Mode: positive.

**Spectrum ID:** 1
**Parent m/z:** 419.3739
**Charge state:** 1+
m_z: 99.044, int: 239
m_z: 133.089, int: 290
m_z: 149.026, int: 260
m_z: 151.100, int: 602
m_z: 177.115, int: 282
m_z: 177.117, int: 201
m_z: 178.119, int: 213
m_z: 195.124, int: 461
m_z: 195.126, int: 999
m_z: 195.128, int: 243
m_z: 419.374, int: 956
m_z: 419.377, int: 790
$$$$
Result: Ion formula probably C24H51O5+.

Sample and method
Organisms in the study include: Penicillium atramentosum, Vibrio cholerae O1 biovar El Tor
Mass spectrometer: timsTOF fleX
Preparation in this study: LC-TIMS-MS/MS and MALDI-TIMS-qTOF imaging on a timsTOF fleX; samples at 1 mg/mL in methanol.
Sample metadata: method: timsTOF fleX
Study: TIMSCONVERT Raw Data LC-TIMS-MS/MS MALDI-TIMS-qTOF-DD MAALDI-TIMS-qTOF-IMS
Accession: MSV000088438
